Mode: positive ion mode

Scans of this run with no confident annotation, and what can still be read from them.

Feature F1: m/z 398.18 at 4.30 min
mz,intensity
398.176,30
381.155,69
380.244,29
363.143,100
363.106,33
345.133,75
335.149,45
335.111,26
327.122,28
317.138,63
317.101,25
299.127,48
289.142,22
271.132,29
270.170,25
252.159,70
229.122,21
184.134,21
Unassigned.

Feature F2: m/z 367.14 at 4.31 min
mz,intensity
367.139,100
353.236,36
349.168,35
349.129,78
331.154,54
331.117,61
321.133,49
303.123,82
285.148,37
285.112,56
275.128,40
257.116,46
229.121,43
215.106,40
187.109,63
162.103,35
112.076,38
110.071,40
Likely calcium adduct ion: CaC15H25N3O5+.

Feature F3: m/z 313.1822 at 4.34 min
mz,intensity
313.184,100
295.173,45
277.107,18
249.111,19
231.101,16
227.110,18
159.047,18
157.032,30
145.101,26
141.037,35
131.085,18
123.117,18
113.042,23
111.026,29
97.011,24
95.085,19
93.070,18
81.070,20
Fragments with one fitting formula: 123.117 C9H15+, 95.085 C7H11+, 93.070 C7H9+, 81.070 C6H9+.

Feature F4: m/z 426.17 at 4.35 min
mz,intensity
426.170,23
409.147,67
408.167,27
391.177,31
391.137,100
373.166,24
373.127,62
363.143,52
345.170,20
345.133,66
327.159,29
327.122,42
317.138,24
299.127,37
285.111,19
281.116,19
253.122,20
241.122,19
No confident match or formula.

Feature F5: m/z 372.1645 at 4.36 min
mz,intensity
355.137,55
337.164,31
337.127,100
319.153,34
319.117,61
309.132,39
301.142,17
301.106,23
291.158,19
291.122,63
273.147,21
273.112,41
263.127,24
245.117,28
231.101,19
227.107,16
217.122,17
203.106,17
Unassigned.

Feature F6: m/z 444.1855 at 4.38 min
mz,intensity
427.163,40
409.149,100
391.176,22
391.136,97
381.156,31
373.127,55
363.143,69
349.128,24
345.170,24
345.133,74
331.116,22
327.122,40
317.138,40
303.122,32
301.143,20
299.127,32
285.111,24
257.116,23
No confident match or formula.

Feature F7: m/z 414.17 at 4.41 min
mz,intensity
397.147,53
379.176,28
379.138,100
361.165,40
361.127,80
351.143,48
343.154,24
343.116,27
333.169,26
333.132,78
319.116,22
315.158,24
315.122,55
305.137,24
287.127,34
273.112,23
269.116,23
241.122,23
Reads as metal adduct ion.

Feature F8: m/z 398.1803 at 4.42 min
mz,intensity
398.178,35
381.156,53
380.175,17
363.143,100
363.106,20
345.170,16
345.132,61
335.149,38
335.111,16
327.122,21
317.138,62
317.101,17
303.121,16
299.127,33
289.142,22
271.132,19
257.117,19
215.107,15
No confident match or formula.

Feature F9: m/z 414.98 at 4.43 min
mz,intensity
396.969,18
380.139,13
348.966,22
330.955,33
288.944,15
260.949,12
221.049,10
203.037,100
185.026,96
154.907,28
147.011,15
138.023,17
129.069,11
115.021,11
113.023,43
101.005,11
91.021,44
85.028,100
Fragments with one fitting formula: 129.069 C10H9+, 113.023 C5H5O3+, 85.028 C4H5O2+.

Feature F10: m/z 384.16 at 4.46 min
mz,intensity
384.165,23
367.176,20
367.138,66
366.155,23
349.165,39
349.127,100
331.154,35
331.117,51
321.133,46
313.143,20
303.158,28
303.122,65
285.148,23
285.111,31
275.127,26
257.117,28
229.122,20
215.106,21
Likely calcium adduct ion: CaC13H32N2O6S+.

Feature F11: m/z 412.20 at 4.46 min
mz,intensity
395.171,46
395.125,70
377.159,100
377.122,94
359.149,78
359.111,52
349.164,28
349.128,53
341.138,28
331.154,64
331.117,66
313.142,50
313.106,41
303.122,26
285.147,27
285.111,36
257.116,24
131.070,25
Fragments with one fitting formula: 131.070 C6H11O3+.

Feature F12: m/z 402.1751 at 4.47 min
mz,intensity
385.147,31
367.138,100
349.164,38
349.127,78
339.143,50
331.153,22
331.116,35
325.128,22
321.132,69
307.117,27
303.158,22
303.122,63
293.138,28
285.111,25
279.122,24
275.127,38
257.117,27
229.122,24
Not annotated.

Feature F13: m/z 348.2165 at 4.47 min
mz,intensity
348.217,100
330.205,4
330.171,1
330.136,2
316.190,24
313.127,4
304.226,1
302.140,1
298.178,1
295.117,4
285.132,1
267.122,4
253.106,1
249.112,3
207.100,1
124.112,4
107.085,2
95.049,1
Fragments with one fitting formula: 124.112 C8H14N+, 107.085 C8H11+, 95.049 C6H7O+.

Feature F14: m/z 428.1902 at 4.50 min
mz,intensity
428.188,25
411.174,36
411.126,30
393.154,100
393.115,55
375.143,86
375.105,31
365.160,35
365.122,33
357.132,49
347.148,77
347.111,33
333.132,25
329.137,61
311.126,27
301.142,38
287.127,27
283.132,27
Not annotated.

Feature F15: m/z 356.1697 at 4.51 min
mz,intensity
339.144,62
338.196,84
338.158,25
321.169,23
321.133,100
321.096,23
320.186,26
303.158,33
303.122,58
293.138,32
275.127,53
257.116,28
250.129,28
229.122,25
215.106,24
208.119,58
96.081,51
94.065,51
Fragments with one fitting formula: 96.081 C6H10N+, 94.065 C6H8N+.
